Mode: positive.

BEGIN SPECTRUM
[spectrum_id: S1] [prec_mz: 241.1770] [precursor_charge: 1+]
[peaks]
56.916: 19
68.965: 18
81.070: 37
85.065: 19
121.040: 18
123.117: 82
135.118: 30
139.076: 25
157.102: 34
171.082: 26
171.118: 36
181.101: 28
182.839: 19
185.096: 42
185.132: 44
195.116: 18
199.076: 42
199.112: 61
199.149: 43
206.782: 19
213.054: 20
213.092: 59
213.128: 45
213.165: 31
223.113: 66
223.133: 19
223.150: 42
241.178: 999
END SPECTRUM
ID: Ion formula C12H26NaO3+; adduct and structure open. This ion alone may not settle the call. It comes off at 536 s.

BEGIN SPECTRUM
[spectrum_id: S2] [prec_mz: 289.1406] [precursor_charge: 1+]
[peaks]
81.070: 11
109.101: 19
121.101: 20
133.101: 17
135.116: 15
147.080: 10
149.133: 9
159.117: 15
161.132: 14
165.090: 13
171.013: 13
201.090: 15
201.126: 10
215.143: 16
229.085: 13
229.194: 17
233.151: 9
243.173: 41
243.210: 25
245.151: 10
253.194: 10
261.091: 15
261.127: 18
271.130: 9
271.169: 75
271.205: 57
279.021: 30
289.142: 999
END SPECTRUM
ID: Mass differences fit H2O to 271.130, CO2 to 245.151. Best ion formula, uncertain: C15H22NaO4+. This ion alone may not settle the call. It comes off at 538 s.

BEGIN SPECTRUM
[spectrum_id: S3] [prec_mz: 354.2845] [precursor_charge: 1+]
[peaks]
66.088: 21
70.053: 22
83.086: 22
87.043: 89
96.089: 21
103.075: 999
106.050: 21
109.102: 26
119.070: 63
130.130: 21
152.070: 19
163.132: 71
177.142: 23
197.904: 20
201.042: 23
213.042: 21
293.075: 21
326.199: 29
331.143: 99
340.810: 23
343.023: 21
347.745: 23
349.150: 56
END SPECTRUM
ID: Best ion formula, uncertain: C17H40NO6+. It comes off at 535 s.
Candidates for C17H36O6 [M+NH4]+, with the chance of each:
CCCCOCCOCCOCOCCOCCOCCCC, p=0.18
CCCCCCOCCOCCOCCOCCOCCOC, p=0.04
not listed, p=0.78

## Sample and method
Source given for the study: environmental samples
Mass spectrometer: LTQ Orbitrap Elite
Material: sea spray aerosol on filter
Dataset: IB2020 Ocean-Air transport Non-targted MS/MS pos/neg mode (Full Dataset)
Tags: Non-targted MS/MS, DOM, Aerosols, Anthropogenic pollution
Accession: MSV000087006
